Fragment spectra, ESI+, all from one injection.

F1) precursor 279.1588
109.1011/17
121.1012/14
123.1168/12
137.0955/24
149.0229/999 <C8H5O3+>
151.1112/14
191.1043/11
223.1326/19
261.1866/11
261.2201/27
ID: Tentatively Dibutyl phthalate, CCCCOC(=O)c1ccccc1C(=O)OCCCC or a related isomer (C16H22O4, [M+H]+). Likely class: Benzene and substituted derivatives. Estimated probability 0.52. Eluted at 745 s.
Candidates for C16H22O4 [M+H]+, with the chance of each: Dibutyl phthalate, CCCCOC(=O)c1ccccc1C(=O)OCCCC (0.52); Diisobutyl phthalate, CC(C)COC(=O)c1ccccc1C(=O)OCC(C)C (0.07); MEHP, CCCCC(CC)COC(=O)c1ccccc1C(=O)O (0.05); other (0.36)

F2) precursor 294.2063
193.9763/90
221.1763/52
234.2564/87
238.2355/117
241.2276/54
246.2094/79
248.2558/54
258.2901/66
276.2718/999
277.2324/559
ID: Composition C17H28NO3+; not identified further. This scan alone may not settle the call. Much of the strong signal is not assigned to this ion. Eluted at 707 s.

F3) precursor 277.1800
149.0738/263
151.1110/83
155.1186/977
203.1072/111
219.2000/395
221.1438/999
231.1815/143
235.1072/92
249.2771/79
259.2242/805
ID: Composition C17H25O3+; not identified further. This scan alone may not settle the call. Much of the strong signal is not assigned to this ion. Eluted at 751 s.

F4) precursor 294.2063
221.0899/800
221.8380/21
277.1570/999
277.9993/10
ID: Tentative composition C17H28NO3+. Much of the strong signal is not assigned to this ion. Eluted at 769 s.

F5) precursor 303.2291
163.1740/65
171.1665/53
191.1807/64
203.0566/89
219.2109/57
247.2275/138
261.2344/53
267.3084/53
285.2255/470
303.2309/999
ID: Composition C18H32NaO2+; not identified further. Another ion of the same compound would help confirm this. Eluted at 790 s.

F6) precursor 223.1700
105.0332/7 <C7H5O+>
137.0589/8 <C8H9O2+>
139.0748/9 <C8H11O2+>
152.0831/9
153.0906/23 <C9H13O2+>
167.1062/17 <C10H15O2+>
181.1216/6 <C11H17O2+>
223.1686/999 <precursor>
ID: Likely formula C14H22O2 ([M+H]+, ion C14H23O2+). Estimated probability 0.81. Eluted at 783 s.

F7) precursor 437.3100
96.0807/194 <C6H10N+>
98.0963/23
98.9841/43
123.1161/24
169.1332/65 <C9H17N2O+>
207.1115/22
210.1841/26
308.1961/999 <C16H26N3O3+>
374.2428/488 <C21H32N3O3+>
392.2532/633 <C21H34N3O4+>
ID: Tentative composition C23H41N4O4+. Estimated probability 0.54. Eluted at 725 s.

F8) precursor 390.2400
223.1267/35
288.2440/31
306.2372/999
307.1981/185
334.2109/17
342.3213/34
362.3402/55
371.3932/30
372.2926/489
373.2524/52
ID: Tentative composition C21H32N3O4+. This scan alone may not settle the call. Much of the strong signal is not assigned to this ion. Eluted at 722 s.

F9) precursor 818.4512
101.0595/97 <C5H9O2+>
111.0438/346 <C6H7O2+>
129.0543/413 <C6H9O3+>
147.0647/69 <C6H11O4+>
183.1009/402 <C10H15O3+>
201.1113/999 <C10H17O4+>
255.1582/201 <C14H23O4+>
329.1584/123 <C16H25O7+>
383.2052/61 <C20H31O7+>
401.2159/215 <C20H33O8+>
ID: Tentatively O=C1CCCCC(=O)OCCCCOC(=O)CCCCC(=O)OCCCCOC(=O)CCCCC(=O)OCCCCOC(=O)CCCCC(=O)OCCCCO1 (C40H64O16, [M+NH4]+). Estimated probability 0.61. Eluted at 718 s.
Candidates for C40H64O16 [M+NH4]+, with the chance of each: O=C1CCCCC(=O)OCCCCOC(=O)CCCCC(=O)OCCCCOC(=O)CCCCC(=O)OCCCCOC(=O)CCCCC(=O)OCCCCO1 (0.61); other (0.39)

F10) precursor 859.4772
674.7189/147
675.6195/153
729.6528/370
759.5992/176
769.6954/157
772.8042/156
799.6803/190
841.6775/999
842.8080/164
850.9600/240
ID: Tentative composition C42H71N2O16+. Another ion of the same compound would help confirm this. Much of the strong signal is not assigned to this ion. Eluted at 731 s.

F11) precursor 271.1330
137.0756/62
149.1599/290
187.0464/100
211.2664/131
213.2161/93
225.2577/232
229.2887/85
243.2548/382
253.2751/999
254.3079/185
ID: Composition C17H19O3+; not identified further. This scan alone may not settle the call. Much of the strong signal is not assigned to this ion. Eluted at 725 s.

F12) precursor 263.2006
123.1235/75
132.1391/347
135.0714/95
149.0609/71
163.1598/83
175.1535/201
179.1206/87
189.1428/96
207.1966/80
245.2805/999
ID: Tentative composition C17H27O2+. This scan alone may not settle the call. Much of the strong signal is not assigned to this ion. Eluted at 732 s.

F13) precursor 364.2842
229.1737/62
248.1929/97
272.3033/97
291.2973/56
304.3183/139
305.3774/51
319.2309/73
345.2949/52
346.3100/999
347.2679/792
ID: Tentative composition C22H38NO3+. This scan alone may not settle the call. Much of the strong signal is not assigned to this ion. Eluted at 756 s.

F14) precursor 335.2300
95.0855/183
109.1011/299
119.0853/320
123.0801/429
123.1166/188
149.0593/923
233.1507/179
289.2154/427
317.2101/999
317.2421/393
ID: Small ions: 123.1166 C9H15+, 119.0853 C9H11+, 109.1011 C8H13+, 95.0855 C7H11+. No confident formula. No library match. Eluted at 759 s.

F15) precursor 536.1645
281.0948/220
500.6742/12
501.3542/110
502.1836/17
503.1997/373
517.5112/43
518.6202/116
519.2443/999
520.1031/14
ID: Likely siloxane background ion. This scan alone may not settle the call. Estimated probability 0.93. Eluted at 758 s.

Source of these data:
Organism: Homo sapiens
Mass spectrometer: LTQ Orbitrap Velos
Study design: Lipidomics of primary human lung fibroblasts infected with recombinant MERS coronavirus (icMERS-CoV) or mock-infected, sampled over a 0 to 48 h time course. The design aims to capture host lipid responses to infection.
Treatment: icMERS-CoV infection
Method: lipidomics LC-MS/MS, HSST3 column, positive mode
Material: primary lung fibroblasts
Time: 48 h
Title: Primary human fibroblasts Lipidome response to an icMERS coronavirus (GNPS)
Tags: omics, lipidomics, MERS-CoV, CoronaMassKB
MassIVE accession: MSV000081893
